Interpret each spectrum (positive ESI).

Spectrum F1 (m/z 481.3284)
Abundant at m/z 481.3270 [C29H46NaO4+ (precursor)].
Less abundant at m/z 465.2927, 149.0960.
Low abundance at m/z 479.3157, 467.3204, 463.3177 [C29H44NaO3+], 412.3253, 411.3255, 324.2242, 308.2990, 283.2065, 233.1548 [C15H21O2+], 217.1563 [C13H22NaO+], 213.1624, 199.1506 [C15H19+], 196.1232, 194.1342, 187.1507 [C14H19+], 177.1272, 175.1503 [C13H19+], 175.1213, 166.1606, 163.0767 [C10H11O2+], 161.1324, 151.0767 [C9H11O2+], 145.1004, 137.0567 [C6H10NaO2+], 123.0396, 121.1100, 119.0859 [C9H11+], 117.0738, 117.0538 [C5H9O3+], 112.0910, 105.0757, 101.1072, 81.0717 [C6H9+].
-> Likely formula C29H46O4 ([M+Na]+, ion C29H46NaO4+). Another ion of the same compound would help confirm this. It comes off at 3.4 min.

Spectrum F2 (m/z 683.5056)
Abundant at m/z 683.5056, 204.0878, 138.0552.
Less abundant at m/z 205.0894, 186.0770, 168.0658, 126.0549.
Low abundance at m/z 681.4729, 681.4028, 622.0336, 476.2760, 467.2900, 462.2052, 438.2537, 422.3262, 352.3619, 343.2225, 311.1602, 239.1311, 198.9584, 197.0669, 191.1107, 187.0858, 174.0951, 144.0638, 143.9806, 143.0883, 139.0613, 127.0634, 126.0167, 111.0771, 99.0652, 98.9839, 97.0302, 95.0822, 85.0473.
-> Fragments with one fitting formula: 99.0652 C3H7N4+, 97.0302 C5H5O2+. It comes off at 3.8 min.

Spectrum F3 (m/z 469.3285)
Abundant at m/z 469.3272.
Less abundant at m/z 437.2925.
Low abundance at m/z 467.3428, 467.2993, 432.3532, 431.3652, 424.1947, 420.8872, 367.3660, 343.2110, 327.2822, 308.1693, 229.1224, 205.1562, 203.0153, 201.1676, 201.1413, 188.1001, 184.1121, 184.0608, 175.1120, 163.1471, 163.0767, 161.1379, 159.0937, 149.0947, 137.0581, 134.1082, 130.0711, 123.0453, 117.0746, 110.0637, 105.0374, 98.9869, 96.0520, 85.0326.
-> Ion formula probably C30H45O4+. This spectrum alone may not be enough to confirm it. It comes off at 4.0 min.

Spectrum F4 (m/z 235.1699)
Abundant at m/z 217.1599 [C15H21O+], 201.1220, 147.1166 [C11H15+], 105.0703 [C8H9+].
Less abundant at m/z 218.1610, 202.1364, 189.1694, 173.0939, 161.0968 [C11H13O+], 159.1180 [C12H15+], 159.0817, 145.1023 [C11H13+], 133.1012 [C10H13+], 121.0991, 119.0878, 117.0746.
Low abundance at m/z 216.1301, 215.0019, 189.1311, 186.0898, 175.1494 [C13H19+], 174.0859, 169.1068, 160.1105, 148.0836, 146.1099, 145.0683, 144.0953, 135.1178 [C10H15+], 132.0476, 130.0837, 129.0725, 107.0807, 107.0243, 95.0864 [C7H11+], 91.0529 [C7H7+].
-> Likely formula C15H22O2 ([M+H]+, ion C15H23O2+). It comes off at 4.0 min.

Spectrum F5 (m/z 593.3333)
Abundant at m/z 301.1555 [C17H21N2O3+], 180.1030 [C10H14NO2+].
Less abundant at m/z 302.1582.
Low abundance at m/z 305.1730, 303.1594, 299.1425, 257.1625, 182.1047, 181.1071, 140.0698.
-> Ion formula probably C33H45N4O6+. Class: Tetrapyrroles and derivatives. This scan alone may not settle the call. It comes off at 4.1 min.
Candidates for C33H44N4O6 [M+H]+, with the chance of each: Urobilinogen, CCC1=C(C)C(Cc2[nH]c(Cc3[nH]c(CC4NC(=O)C(C)=C4CC)c(C)c3CCC(=O)O)c(CCC(=O)O)c2C)NC1=O, p=0.34; not listed, p=0.66

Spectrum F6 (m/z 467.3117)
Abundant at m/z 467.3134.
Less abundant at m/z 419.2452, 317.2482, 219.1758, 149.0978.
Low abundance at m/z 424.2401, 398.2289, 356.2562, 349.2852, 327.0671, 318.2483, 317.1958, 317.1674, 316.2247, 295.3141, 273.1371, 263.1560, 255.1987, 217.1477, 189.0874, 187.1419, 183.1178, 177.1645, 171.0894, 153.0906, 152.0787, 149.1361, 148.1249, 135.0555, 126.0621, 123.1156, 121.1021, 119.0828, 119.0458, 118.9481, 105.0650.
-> Ion formula probably C28H44NaO4+. Another ion of the same compound would help confirm this. It comes off at 4.4 min.

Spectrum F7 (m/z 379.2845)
Abundant at m/z 123.0448 [C7H7O2+].
Less abundant at m/z 149.0602 [C9H9O2+], 124.0450.
Low abundance at m/z 362.2752, 361.2730 [C23H37O3+], 348.2029, 333.2709, 297.1202, 265.1853, 253.1831, 230.8620, 216.1452, 205.2060, 204.1490, 203.0835, 197.1328, 193.1239 [C12H17O2+], 179.0979, 177.0876, 165.0895, 163.0753 [C10H11O2+], 161.1019, 152.0771, 151.1478 [C11H19+], 151.0763, 149.0861, 138.0676, 137.1229, 137.0598 [C8H9O2+], 135.1205, 129.0737, 117.0725, 107.0889, 95.0495 [C6H7O+], 93.0680, 81.0688.
-> Likely formula C23H38O4 ([M+H]+, ion C23H39O4+). It comes off at 4.4 min.

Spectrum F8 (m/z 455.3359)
Abundant at m/z 455.3338 [C24H48NaO6+ (precursor)].
Less abundant at m/z 115.0362 [C3H8NaO3+].
Low abundance at m/z 453.1530, 439.3586, 421.3471, 363.2851 [C21H40NaO3+], 342.1835, 270.1701, 256.2150, 254.2045, 231.1738, 227.1824 [C17H23+], 219.1684, 218.9797, 215.1832, 213.1636, 211.1593, 207.1447, 203.1793, 203.1431, 201.1633, 189.1624, 187.1496 [C14H19+], 175.1136 [C12H15O+], 165.0921 [C10H13O2+], 159.1160, 157.0962, 149.1349, 147.1198, 147.0894, 125.0981 [C8H13O+], 123.0441 [C7H7O2+], 108.0901, 107.0883, 86.0586, 79.0559 [C6H7+].
-> Likely formula C24H48O6 ([M+Na]+, ion C24H48NaO6+). This scan alone may not settle the call. It comes off at 4.4 min.

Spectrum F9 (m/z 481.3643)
Abundant at m/z 481.3633 [C30H50NaO3+ (precursor)].
Less abundant at m/z 479.3128, 441.3743, 423.3644, 233.1892, 229.1946, 219.1740, 215.1812 [C16H23+], 203.1780, 177.1631, 175.1492 [C13H19+], 165.0906, 163.1496 [C12H19+], 161.1281, 135.1178 [C10H15+], 95.0859 [C7H11+].
Low abundance at m/z 283.2393, 271.2425, 247.2074 [C17H27O+], 227.1823 [C17H23+], 221.1885, 217.1936, 207.1739, 191.1055, 189.1647 [C14H21+], 175.1135 [C12H15O+], 173.1338 [C13H17+], 158.1053, 151.1126 [C10H15O+], 150.1423, 149.1330 [C11H17+], 137.0938 [C7H14NaO+], 133.0986, 131.0869 [C10H11+], 121.0976, 109.1018 [C8H13+].
-> Likely formula C30H50O3 ([M+Na]+, ion C30H50NaO3+). This scan alone may not settle the call. It comes off at 4.6 min.

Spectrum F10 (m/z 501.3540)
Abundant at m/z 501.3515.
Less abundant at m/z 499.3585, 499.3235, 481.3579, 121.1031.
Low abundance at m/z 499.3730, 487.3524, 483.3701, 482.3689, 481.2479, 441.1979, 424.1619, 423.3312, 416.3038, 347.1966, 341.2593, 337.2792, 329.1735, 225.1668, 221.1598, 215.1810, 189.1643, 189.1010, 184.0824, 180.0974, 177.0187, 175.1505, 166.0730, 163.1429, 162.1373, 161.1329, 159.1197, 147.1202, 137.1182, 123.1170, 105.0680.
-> Ion formula probably C29H50NaO5+. Another ion of the same compound would help confirm this. It comes off at 4.6 min.

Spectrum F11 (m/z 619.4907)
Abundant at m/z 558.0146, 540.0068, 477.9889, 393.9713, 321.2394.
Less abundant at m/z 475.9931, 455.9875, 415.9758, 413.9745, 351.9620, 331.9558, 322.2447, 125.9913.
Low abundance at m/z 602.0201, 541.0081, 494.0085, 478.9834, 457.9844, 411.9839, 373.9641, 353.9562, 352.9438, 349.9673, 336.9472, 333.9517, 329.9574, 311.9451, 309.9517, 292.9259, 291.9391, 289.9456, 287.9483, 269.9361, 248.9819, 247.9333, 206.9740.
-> Ion formula probably C36H68NaO6+. This scan alone may not settle the call. Much of the strong signal is not assigned to this ion. It comes off at 4.7 min.

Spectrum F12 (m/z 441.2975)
Abundant at m/z 441.2957 [C26H42NaO4+ (precursor)], 201.1650 [C15H21+], 173.1330 [C13H17+], 161.1337 [C12H17+], 147.1175 [C11H15+], 145.1029 [C11H13+], 133.0999.
Less abundant at m/z 233.1888, 227.1801, 219.1759 [C15H23O+], 215.1786, 213.1644, 203.1819 [C15H23+], 189.1651 [C14H21+], 187.1485, 185.1325, 177.1593, 177.1327, 175.1491 [C13H19+], 171.1166, 165.0894 [C8H14NaO2+], 163.1484 [C12H19+], 159.1172 [C12H15+], 149.1342 [C11H17+], 139.1127 [C9H15O+], 135.1194, 123.1176 [C9H15+], 121.1011 [C9H13+], 119.0859 [C9H11+], 109.1002, 107.0861 [C8H11+], 95.0859 [C7H11+], 93.0700 [C7H9+].
Low abundance at m/z 217.1946, 165.1291 [C11H17O+], 162.1344.
-> Ion formula probably C26H42NaO4+. It comes off at 4.8 min.

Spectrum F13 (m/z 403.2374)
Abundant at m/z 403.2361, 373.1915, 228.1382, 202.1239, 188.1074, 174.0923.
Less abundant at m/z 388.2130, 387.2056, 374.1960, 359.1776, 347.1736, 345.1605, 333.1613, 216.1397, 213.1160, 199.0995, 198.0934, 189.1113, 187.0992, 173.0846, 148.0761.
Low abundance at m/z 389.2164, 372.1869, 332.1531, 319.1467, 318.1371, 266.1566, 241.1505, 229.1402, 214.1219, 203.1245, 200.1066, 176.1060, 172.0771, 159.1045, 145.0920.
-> Mass differences fit C4H8 to 347.1736. Candidate ion formulas, none certain: C26H31N2O2+ (score 0.65, explains 96%); C18H35N4O4S+ (score 0.33, explains 100%). If right, neutral C26H30N2O2, [M+H]+. If C26H31N2O2+: main product ions: 387.2056 C25H27N2O2+, 373.1915 C24H25N2O2+, 359.1776 C23H23N2O2+, 347.1736 C22H23N2O2+, 345.1605 C22H21N2O2+, 333.1613 C21H21N2O2+, 319.1467 C20H19N2O2+, 266.1566 C18H20NO+, 228.1382 C15H18NO+, 216.1397 C14H18NO+, 202.1239 C13H16NO+, 200.1066 C13H14NO+, 198.0934 C13H12NO+, 188.1074 C12H14NO+, 176.1060 C11H14NO+, 174.0923 C11H12NO+, 172.0771 C11H10NO+, 148.0761 C9H10NO+. It comes off at 5.0 min.

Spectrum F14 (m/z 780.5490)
Abundant at m/z 184.0739 [C5H15NO4P+].
Less abundant at m/z 335.2596 [C21H35O3+], 146.9838 [C4H4O4P+].
Low abundance at m/z 780.5490 [C44H79NO8P+ (precursor)], 778.5256, 723.3963, 722.4786, 721.4725, 598.4979, 597.4945 [C39H65O4+], 576.5009, 575.5049 [C37H67O4+], 522.3363, 393.8378, 376.1159, 369.2769, 337.2449, 336.2595, 270.0194, 268.1574, 267.7565, 264.2650, 252.1986, 237.1308, 227.1317, 215.1363, 187.1100, 185.0774, 184.0121, 183.9608, 173.1349, 140.0650, 125.0031, 120.0801, 104.9965, 93.0507.
-> Likely formula C44H78NO8P ([M+H]+, ion C44H79NO8P+). Class: Glycerophospholipids. It comes off at 5.0 min.

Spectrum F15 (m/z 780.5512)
Abundant at m/z 184.0745, 146.9830.
Less abundant at m/z 780.5442, 598.4941, 597.4827.
Low abundance at m/z 723.4884 [C39H73NaO8P+], 722.4825 [C38H70NNaO8P+], 721.4775 [C39H71NaO8P+], 719.3423, 676.7831, 595.4621, 577.5090, 576.5098, 575.5111 [C37H67O4+], 526.3262, 524.2971, 523.5249, 465.2373, 335.2561, 302.1528, 281.1017, 274.0923, 239.2391, 226.1210, 185.0775, 183.9149, 170.9982, 164.9932 [C2H7NaO5P+], 161.1373, 147.9881, 141.0495, 125.0015, 113.0991, 105.0761, 86.0995, 81.0730.
-> Ion formula probably C42H80NNaO8P+. Class: Glycerophospholipids. It comes off at 5.1 min.

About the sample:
Species: Mus musculus
MS platform: impact
This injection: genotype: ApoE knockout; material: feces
Data set: ApoE-Knockout Mice Hypoxia Antibiotics
Repository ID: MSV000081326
